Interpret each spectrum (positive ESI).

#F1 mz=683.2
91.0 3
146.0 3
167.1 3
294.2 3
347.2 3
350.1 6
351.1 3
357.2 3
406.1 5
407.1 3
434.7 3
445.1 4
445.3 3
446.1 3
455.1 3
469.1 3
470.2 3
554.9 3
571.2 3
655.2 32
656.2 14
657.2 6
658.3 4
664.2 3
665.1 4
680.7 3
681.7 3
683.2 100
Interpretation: Tentatively Dolastatin 3, CC(C)CC1NC(=O)C2CCCN2C(=O)C(C(C)C)NC(=O)c2csc(n2)CNC(=O)c2csc(n2)C(CCC(N)=O)NC1=O or a related isomer (C29H40N8O6S2, [M+Na]+). Class: Peptidomimetics. Another ion of the same compound would help confirm this. Retention 2.8 min.

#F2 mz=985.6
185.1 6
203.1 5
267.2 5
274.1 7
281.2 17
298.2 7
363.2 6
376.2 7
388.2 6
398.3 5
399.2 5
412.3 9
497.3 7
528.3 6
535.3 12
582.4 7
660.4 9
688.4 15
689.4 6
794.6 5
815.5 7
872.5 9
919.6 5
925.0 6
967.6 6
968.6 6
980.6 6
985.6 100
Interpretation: Best ion formula, uncertain: C50H81N8O12+. Retention 5.3 min.
Structure candidates for C50H80N8O12 [M+H]+, most likely first: 0.31 Majusculamide C, CCC(C)C1OC(=O)C(C)C(CC)NC(=O)C(C)NC(=O)C(C)(C)C(=O)C(C)NC(=O)C(Cc2ccc(OC)cc2)N(C)C(=O)C(C(C)C)N(C)C(=O)CNC(=O)C(C(C)CC)N(C)C(=O)CNC1=O; 0.12 CCC(C)C1OC(=O)C(C)C(CC)NC(=O)C(C)NC(=O)C(C)(C)C(=O)C(C)NC(=O)C(Cc2ccc(OC)cc2)N(C)C(=O)C(C(C)C)N(C)C(=O)CNC(=O)C(CC(C)C)N(C)C(=O)CNC1=O; 0.57 other

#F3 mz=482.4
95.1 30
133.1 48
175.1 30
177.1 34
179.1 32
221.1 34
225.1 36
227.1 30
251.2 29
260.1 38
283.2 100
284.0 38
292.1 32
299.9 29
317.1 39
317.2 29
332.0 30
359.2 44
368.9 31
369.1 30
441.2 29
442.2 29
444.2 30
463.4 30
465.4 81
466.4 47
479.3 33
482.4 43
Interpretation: Best ion formula, uncertain: C25H56NO7+. This scan alone may not settle the call. Retention 6.5 min.

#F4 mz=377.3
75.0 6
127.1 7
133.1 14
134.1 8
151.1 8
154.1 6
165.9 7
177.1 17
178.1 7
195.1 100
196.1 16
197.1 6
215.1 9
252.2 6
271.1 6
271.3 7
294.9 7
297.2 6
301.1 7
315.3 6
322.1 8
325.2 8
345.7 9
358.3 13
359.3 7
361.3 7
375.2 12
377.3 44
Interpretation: C21H45O5+; most likely C21H44O5 as [M+H]+. No structure assigned. Class: Organooxygen compounds. Retention 6.6 min.
Structure candidates for C21H44O5 [M+H]+, most likely first: 0.38 2-[2-[2-(2-tridecoxyethoxy)ethoxy]ethoxy]ethanol, CCCCCCCCCCCCCOCCOCCOCCOCCO; 0.07 2-[2-[2-(2-tridecan-6-yloxyethoxy)ethoxy]ethoxy]ethanol, CCCCCCCC(CCCCC)OCCOCCOCCOCCO; 0.07 2-[2-[2-(2-tridecan-5-yloxyethoxy)ethoxy]ethoxy]ethanol, CCCCCCCCC(CCCC)OCCOCCOCCOCCO; 0.06 2-[2-[2-(2-tridecan-7-yloxyethoxy)ethoxy]ethoxy]ethanol, CCCCCCC(CCCCCC)OCCOCCOCCOCCO; 0.42 other

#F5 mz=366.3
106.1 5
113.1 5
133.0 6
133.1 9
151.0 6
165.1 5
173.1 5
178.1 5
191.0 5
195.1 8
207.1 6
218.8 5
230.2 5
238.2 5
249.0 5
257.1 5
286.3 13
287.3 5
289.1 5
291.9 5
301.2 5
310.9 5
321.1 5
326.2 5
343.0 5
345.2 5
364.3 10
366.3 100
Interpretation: Best ion formula, uncertain: C20H41NNaO3+. Another ion of the same compound would help confirm this. Retention 6.8 min.

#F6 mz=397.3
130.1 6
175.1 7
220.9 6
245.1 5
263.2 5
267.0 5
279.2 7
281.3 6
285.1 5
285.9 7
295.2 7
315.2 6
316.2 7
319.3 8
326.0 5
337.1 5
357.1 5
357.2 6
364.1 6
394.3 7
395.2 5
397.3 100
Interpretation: Best ion formula, uncertain: C24H45O4+. Another ion of the same compound would help confirm this. Retention 9.0 min.

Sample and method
Source: Cyanobacteria
Mass spectrometer: maXis
Preparation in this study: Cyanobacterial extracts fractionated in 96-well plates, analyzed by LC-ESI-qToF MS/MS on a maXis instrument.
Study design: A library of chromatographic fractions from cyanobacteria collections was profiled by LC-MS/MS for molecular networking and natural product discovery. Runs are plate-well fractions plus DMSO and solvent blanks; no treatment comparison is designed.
Sample: method: LC-ESI-qToF MS/MS, maXis
Data set: Cyanobacteria
MassIVE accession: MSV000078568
